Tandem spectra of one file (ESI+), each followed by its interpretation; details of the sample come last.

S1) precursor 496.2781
261.1328 <208>[C12H21O6+] 219.0761 <860> 217.1067 <869>[C10H17O5+] 201.1121 <298>[C10H17O4+] 173.0807 <551> 157.0857 <219>[C8H13O3+] 155.0701 <999> 129.0546 <196>[C6H9O3+] 111.0442 <414>[C6H7O2+] 89.0601 <245>[C4H9O2+]
-> Best ion formula, uncertain: C22H42NO11+. RT 259 s.

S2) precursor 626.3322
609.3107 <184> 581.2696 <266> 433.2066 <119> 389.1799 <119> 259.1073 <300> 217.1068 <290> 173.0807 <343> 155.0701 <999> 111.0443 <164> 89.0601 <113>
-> Mass differences fit NH3 to 609.3107. Low-mass fragments fit 89.0601 C4H9O2+. Tentative formulas, best first: C35H48NO9+ (score 0.20, explains 96%). RT 255 s.

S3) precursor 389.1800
389.1797 <389>[precursor] 217.1068 <177>[C10H17O5+] 173.0807 <326> 156.0735 <100> 155.0701 <999> 149.0232 <526>[C8H5O3+] 129.0546 <69>[C6H9O3+] 127.0754 <66>[C7H11O2+] 111.0442 <162>[C6H7O2+] 83.0496 <77>[C5H7O+]
-> Tentatively 1,4,7,14,17-pentaoxacyclotricosane-8,13,18,23-tetrone, O=C1CCCCC(=O)OCCOC(=O)CCCCC(=O)OCCOCCO1 (C18H28O9, [M+H]+). RT 256 s.
Possible structures for C18H28O9 [M+H]+ (probability): 65% 1,4,7,14,17-pentaoxacyclotricosane-8,13,18,23-tetrone, O=C1CCCCC(=O)OCCOC(=O)CCCCC(=O)OCCOCCO1; 35% other

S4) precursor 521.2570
505.2273 <145>[C23H37O12+] 389.1798 <117>[C18H29O9+] 217.1068 <475>[C10H17O5+] 173.0806 <525> 158.1174 <127> 155.0701 <999> 129.0546 <136>[C6H9O3+] 111.0442 <237>[C6H7O2+] 99.0444 <417>[C5H7O2+] 89.0601 <124>[C4H9O2+]
-> Ion C24H41O12+, likely [M+H]+ of C24H40O12; structure open. Class: Carboxylic acids and derivatives. RT 256 s.

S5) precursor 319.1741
319.1714 <99>[precursor] 217.1065 <129> 173.0807 <370> 158.1175 <73> 155.0701 <162> 130.0943 <93> 129.0910 <999>[C7H13O2+] 114.0915 <73> 111.0442 <93>[C6H7O2+] 85.0653 <65>[C5H9O+]
-> Tentatively hexaethylene glycol monomethyl ether, COCCOCCOCCOCCOCCOCCO (C13H28O7, [M+Na]+). Class: Organooxygen compounds. This ion alone may not settle the call. RT 257 s.

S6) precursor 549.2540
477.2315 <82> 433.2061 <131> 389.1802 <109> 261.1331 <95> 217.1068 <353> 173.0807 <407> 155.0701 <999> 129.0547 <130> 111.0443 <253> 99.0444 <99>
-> Tentative formulas, best first: C25H41O13+ (score 0.34, explains 96%). RT 259 s.

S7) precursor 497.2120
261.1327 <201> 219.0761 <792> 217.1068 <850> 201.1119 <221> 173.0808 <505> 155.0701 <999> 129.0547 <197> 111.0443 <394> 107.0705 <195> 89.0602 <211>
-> Probably not a sample metabolite as such: magnesium adduct ion, MgC17H37N4O9S+. RT 256 s.

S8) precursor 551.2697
477.2324 <153>[C22H37O11+] 433.2062 <124>[C20H33O10+] 389.1800 <98>[C18H29O9+] 261.1328 <122>[C12H21O6+] 217.1067 <252>[C10H17O5+] 173.0806 <287> 156.0733 <105> 155.0701 <999> 129.0546 <73>[C6H9O3+] 111.0442 <157>[C6H7O2+]
-> Best ion formula, uncertain: C25H43O13+. This ion alone may not settle the call. RT 258 s.

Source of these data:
Source: Homo sapiens
Mass spectrometer: Q Exactive
Preparation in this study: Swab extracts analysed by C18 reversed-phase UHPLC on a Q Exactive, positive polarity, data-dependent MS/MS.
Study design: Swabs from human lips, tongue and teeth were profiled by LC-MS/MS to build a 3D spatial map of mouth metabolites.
Method: C18 RP-UHPLC, Q Exactive, positive mode
Material: mouth swab
Data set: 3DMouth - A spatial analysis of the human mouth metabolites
Keywords: Human, Swab, Mouth, Teeth
Accession: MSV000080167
